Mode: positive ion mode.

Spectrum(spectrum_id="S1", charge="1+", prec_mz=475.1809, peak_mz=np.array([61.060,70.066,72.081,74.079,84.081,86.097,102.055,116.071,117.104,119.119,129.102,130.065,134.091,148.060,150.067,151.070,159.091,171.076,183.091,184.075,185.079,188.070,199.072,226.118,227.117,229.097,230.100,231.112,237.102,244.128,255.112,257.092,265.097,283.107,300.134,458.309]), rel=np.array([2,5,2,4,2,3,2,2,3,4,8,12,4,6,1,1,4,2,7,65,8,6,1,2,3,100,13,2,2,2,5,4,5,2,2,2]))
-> Small ions: 130.065 C9H8N+, 129.102 C6H13N2O+, 70.066 C4H8N+. Elutes at 9.4 min. Collision energy 30.

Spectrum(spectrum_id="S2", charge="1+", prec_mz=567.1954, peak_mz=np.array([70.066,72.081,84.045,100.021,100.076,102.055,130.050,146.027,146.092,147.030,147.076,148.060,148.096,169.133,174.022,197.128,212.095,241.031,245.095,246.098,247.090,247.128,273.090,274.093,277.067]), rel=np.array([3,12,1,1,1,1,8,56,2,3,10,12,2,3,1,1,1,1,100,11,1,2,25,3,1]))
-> Small ions: 147.076 C5H11N2O3+, 130.050 C5H8NO3+, 72.081 C4H10N+. Elutes at 9.4 min. Collision energy 30.

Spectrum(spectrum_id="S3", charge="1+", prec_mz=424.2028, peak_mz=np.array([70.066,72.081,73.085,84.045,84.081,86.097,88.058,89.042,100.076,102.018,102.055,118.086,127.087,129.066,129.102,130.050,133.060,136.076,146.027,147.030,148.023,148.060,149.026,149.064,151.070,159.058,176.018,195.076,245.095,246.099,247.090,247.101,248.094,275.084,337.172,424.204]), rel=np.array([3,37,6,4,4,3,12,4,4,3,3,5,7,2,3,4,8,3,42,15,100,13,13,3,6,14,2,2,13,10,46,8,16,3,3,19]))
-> Small ions: 127.087 C6H11N2O+, 72.081 C4H10N+. Elutes at 9.4 min. Collision energy 30.

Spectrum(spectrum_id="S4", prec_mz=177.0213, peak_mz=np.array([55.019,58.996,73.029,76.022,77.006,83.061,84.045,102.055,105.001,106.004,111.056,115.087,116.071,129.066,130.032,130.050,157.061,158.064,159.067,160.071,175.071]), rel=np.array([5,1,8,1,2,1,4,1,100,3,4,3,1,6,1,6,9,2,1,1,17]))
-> Best ion formula, uncertain: C6H9O4S+. (p = 0.58). Elutes at 9.4 min. Collision energy 30.
Annotated peaks: m/z 105.001 C3H5O2S+ (C3H4O2 lost) | m/z 73.029 C3H5O2+ (C3H4O2S lost) | m/z 55.019 C3H3O+ (C3H6O3S lost)

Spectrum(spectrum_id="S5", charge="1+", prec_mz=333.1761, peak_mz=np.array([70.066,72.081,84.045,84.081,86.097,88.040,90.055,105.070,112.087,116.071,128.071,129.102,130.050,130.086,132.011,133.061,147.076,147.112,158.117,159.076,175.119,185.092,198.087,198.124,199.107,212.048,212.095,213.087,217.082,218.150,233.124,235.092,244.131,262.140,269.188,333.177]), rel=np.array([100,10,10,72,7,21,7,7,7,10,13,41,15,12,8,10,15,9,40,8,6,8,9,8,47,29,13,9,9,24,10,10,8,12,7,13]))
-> Small ions: 159.076 C6H11N2O3+, 158.117 C8H16NO2+, 147.112 C6H15N2O2+, 147.076 C5H11N2O3+, 130.086 C6H12NO2+, 130.050 C5H8NO3+, 129.102 C6H13N2O+, 128.071 C6H10NO2+, 116.071 C5H10NO2+, 112.087 C5H10N3+, 105.070 C8H9+, 90.055 C3H8NO2+, 88.040 C3H6NO2+, 86.097 C5H12N+, 84.081 C5H10N+, 84.045 C4H6NO+, 72.081 C4H10N+, 70.066 C4H8N+. Elutes at 9.4 min. Collision energy 30.

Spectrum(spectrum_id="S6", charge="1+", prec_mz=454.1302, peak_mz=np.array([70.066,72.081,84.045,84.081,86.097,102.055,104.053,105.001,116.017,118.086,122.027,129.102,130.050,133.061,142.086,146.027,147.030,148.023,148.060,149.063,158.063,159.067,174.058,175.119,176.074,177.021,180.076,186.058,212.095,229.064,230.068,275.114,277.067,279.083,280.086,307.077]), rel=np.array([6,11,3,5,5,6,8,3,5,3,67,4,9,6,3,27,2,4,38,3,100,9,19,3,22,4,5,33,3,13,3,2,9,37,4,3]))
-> Small ions: 130.050 C5H8NO3+, 102.055 C4H8NO2+, 84.081 C5H10N+, 72.081 C4H10N+, 70.066 C4H8N+. Elutes at 9.4 min. Collision energy 30.

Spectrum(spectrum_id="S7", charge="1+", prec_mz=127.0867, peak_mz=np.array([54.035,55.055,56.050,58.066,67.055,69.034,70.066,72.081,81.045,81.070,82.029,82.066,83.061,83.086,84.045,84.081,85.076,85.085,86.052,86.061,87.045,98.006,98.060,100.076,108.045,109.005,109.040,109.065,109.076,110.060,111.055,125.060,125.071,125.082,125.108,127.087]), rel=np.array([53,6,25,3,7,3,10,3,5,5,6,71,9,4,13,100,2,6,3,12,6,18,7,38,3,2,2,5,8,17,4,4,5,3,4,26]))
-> Ion C6H11N2O+, likely [M+H]+ of C6H10N2O; structure open. (p = 0.80). Elutes at 9.4 min. Collision energy 30.
Annotated peaks: m/z 127.087 C6H11N2O+ (precursor) | m/z 111.055 C5H7N2O+ (CH4 lost) | m/z 110.060 C6H8NO+ (NH3 lost) | m/z 109.076 C6H9N2+ (H2O lost) | m/z 100.076 C5H10NO+ (HCN lost) | m/z 98.060 C5H8NO+ (CH3N lost) | m/z 86.061 C4H8NO+ (C2H3N lost) | m/z 84.081 C5H10N+ (HNCO lost) | m/z 84.045 C4H6NO+ (C2H5N lost) | m/z 83.061 C4H7N2+ (C2H4O lost) | m/z 82.066 C5H8N+ (CH3NO lost) | m/z 82.029 C4H4NO+ (C2H7N lost) | m/z 81.045 C4H5N2+ (C2H6O lost) | m/z 70.066 C4H8N+ (C2H3NO lost) | m/z 67.055 C5H7+ (CH4N2O lost) | m/z 56.050 C3H6N+ (C3H5NO lost) | m/z 55.055 C4H7+ (C2H4N2O lost) | m/z 54.035 C3H4N+ (C3H7NO lost)

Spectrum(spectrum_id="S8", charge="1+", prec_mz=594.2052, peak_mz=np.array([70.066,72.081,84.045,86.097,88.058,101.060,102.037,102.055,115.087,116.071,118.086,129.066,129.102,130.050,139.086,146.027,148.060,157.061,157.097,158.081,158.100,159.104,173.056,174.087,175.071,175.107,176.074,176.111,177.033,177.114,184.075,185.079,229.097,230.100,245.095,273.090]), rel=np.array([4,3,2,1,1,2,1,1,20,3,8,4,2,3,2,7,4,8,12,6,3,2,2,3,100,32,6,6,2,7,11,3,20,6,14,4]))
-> Formula candidates: C34H32N3O5S+, score 0.12. Small ions: 158.081 C7H12NO3+, 157.061 C6H9N2O3+, 118.086 C5H12NO2+, 115.087 C5H11N2O+. Elutes at 9.5 min. Collision energy 30.

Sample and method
Organism or sample type: Mus musculus gut microbiota
MS platform: Thermo Q Exactive Orbitrap
This injection: material: culture medium of fecal microbiota; method: HILIC positive mode; dose: 4 g/L; treatment: 13C-inulin; time: 24 h; chromatography: HILIC; SeQuant ZIC-HILIC (150 x 2.1mm, 5um)
Study: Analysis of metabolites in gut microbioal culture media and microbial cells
